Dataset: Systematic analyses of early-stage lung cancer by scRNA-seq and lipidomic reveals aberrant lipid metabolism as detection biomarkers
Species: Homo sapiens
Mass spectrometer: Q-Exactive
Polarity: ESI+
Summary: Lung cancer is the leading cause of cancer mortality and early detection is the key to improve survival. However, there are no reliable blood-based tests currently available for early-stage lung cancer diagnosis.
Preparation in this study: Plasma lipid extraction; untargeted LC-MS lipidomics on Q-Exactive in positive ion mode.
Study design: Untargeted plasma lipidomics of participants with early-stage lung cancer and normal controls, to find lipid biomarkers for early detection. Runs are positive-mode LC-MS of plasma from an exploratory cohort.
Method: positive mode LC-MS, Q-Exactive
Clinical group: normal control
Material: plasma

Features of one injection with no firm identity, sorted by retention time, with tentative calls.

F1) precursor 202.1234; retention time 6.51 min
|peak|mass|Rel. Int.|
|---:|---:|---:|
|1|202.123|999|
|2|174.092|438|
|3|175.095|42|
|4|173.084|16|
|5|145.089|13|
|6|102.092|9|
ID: [M+H]+ of C13H15NO; best candidate, uncertain: 6-ethoxy-2,4-dimethylquinoline, CCOc1ccc2nc(C)cc(C)c2c1.
Possible structures for C13H15NO [M+H]+ (probability): 6-ethoxy-2,4-dimethylquinoline, CCOc1ccc2nc(C)cc(C)c2c1 0.67; something else 0.33
Fragment ions: 202.123 precursor; 174.092 C11H12NO+ loss of C2H4

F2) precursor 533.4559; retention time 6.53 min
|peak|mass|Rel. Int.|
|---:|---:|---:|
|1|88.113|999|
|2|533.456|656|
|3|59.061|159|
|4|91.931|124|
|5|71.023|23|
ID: Composition C32H62NaO4+; not identified further. This ion alone may not settle the call. Much of the strong signal is not assigned to this ion.

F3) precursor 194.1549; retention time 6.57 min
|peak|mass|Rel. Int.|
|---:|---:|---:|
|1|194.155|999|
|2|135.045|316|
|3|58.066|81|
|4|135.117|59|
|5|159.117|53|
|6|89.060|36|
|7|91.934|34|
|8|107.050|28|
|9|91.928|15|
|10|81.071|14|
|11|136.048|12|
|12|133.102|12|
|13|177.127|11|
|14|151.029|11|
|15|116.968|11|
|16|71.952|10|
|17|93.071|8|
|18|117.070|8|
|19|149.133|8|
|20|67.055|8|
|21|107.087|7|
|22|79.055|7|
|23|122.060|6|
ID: Likely formula C12H19NO ([M+H]+, ion C12H20NO+).

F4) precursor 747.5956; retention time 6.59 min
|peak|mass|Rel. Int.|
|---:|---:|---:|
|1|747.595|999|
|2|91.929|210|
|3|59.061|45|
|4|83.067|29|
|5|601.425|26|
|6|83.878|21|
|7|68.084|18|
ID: Tentative composition C42H84O8P+. A better scan would help confirm this.

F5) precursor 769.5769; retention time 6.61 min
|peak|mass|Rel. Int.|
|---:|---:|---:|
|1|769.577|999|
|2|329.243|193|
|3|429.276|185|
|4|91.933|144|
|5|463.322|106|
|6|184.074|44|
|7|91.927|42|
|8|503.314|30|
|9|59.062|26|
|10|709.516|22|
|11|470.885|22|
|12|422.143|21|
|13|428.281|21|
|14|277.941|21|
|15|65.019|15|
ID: Tentative composition C44H82O8P+. This ion alone may not settle the call.
Fragment ions: 769.577 precursor; 709.516 C41H74O7P+ loss of C3H8O; 503.314 C26H48O7P+; 463.322 C24H48O6P+; 429.276 C23H42O5P+; 184.074 C9H12O4+•

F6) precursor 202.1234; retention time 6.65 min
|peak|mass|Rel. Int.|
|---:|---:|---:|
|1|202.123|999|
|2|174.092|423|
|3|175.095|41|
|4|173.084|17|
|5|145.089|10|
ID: [M+H]+ of C13H15NO; best candidate, uncertain: 6-ethoxy-2,4-dimethylquinoline, CCOc1ccc2nc(C)cc(C)c2c1.
Possible structures for C13H15NO [M+H]+ (probability): 6-ethoxy-2,4-dimethylquinoline, CCOc1ccc2nc(C)cc(C)c2c1 0.66; something else 0.34
Fragment ions: 202.123 precursor; 174.092 C11H12NO+ loss of C2H4

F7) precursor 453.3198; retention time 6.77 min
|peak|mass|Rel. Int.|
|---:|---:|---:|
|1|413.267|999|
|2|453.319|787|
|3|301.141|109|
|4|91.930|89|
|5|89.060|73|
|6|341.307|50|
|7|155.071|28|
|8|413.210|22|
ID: Tentative composition C24H46NaO6+. A better scan would help confirm this. Much of the strong signal is not assigned to this ion.

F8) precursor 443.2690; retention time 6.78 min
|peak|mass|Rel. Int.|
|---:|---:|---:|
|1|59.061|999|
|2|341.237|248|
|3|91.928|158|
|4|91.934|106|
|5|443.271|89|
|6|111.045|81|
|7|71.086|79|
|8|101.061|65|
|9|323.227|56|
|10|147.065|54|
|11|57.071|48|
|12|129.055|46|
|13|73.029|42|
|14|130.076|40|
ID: By mass alone: 101.061 C5H9O2+, 71.086 C5H11+, 59.061 C2H7N2+. No formula scored well. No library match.

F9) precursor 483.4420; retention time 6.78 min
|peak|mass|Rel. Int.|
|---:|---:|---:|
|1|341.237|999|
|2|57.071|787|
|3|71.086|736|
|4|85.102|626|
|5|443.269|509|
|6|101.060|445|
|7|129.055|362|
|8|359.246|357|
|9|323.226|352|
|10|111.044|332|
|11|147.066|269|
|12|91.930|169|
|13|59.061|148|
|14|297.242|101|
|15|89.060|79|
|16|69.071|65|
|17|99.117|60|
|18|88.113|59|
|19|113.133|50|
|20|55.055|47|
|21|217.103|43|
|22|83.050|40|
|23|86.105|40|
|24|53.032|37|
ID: Likely formula C30H58O4 ([M+H]+, ion C30H59O4+).
Possible structures for C30H58O4 [M+H]+ (probability): bis(10-methylundecyl) hexanedioate, CC(C)CCCCCCCCCOC(=O)CCCCC(=O)OCCCCCCCCCC(C)C 0.17; didodecyl hexanedioate, CCCCCCCCCCCCOC(=O)CCCCC(=O)OCCCCCCCCCCCC 0.15; bis(2-ethyldecyl) hexanedioate, CCCCCCCCC(CC)COC(=O)CCCCC(=O)OCC(CC)CCCCCCCC 0.05; bis(2-butyloctyl) hexanedioate, CCCCCCC(CCCC)COC(=O)CCCCC(=O)OCC(CCCC)CCCCCC 0.04; something else 0.59
Fragment ions: 297.242 C18H33O3+; 147.066 C6H11O4+; 129.055 C6H9O3+; 113.133 C8H17+; 111.044 C6H7O2+; 101.060 C5H9O2+; 99.117 C7H15+; 85.102 C6H13+; 83.050 C5H7O+; 71.086 C5H11+; 69.071 C5H9+; 57.071 C4H9+; 55.055 C4H7+

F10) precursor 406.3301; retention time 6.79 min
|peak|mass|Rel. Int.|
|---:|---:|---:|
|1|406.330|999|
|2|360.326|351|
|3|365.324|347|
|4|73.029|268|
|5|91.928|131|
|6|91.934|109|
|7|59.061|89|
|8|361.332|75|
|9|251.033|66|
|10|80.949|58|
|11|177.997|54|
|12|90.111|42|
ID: Neutral losses: CH2O2 to 360.326. By mass alone: 73.029 C3H5O2+, 59.061 C2H7N2+. No formula scored well. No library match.

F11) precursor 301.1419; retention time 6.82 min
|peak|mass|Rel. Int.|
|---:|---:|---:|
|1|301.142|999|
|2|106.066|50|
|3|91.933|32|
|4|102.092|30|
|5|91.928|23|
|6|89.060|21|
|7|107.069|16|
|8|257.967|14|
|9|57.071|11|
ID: By mass alone: 106.066 C7H8N+, 89.060 C4H9O2+, 57.071 C4H9+. Possible markers: 89.060 (polyethylene glycol unit). No formula scored well. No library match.

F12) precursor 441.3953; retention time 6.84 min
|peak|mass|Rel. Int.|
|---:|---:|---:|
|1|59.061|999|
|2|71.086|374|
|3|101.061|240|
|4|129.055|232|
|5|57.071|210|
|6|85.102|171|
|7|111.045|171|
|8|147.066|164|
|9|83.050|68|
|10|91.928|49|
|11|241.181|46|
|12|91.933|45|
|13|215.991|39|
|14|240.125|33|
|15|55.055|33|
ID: Likely formula C27H52O4 ([M+H]+, ion C27H53O4+). Likely class: Fatty Acyls.
Possible structures for C27H52O4 [M+H]+ (probability): CCCCCCCCCCCCCOC(=O)CCCCC(=O)OCCCCCCCC (in silico) 0.14; something else 0.86
Fragment ions: 241.181 C14H25O3+; 147.066 C6H11O4+; 129.055 C6H9O3+; 111.045 C6H7O2+; 101.061 C5H9O2+; 85.102 C6H13+; 83.050 C5H7O+; 71.086 C5H11+; 57.071 C4H9+

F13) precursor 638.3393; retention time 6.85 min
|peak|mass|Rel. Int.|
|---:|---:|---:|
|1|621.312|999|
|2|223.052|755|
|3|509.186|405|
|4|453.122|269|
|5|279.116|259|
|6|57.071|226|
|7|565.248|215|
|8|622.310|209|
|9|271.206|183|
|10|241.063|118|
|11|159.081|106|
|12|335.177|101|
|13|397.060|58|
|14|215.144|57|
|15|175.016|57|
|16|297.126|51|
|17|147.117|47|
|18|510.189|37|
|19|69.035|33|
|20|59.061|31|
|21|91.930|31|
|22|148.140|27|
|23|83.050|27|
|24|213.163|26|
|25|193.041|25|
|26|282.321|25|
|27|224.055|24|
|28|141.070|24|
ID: Tentative composition C33H54NO7P2+.
Fragment ions: 622.310 C32H50NO7P2+ loss of CH4; 621.312 C33H51O7P2+ loss of NH3; 565.248 C29H43O7P2+ loss of C4H11N; 509.186 C25H35O7P2+; 453.122 C21H27O7P2+; 397.060 C17H19O7P2+; 297.126 C15H22O4P+; 271.206 C19H27O+; 241.063 C11H14O4P+; 215.144 C15H19O+; 175.016 C6H8O4P+; 159.081 C11H11O+; 147.117 C11H15+; 57.071 C4H9+

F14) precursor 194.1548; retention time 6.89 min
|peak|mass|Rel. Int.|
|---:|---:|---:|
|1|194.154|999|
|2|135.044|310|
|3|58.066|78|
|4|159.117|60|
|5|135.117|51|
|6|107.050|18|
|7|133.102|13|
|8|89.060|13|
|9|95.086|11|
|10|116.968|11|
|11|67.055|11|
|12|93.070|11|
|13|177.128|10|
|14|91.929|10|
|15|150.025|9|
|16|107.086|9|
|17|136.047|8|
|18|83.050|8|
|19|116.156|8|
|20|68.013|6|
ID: Likely formula C12H19NO ([M+H]+, ion C12H20NO+).

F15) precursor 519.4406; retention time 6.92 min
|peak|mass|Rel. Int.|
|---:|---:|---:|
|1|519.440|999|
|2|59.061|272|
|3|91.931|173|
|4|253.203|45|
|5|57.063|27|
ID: Composition C31H60NaO4+; not identified further. This ion alone may not settle the call.
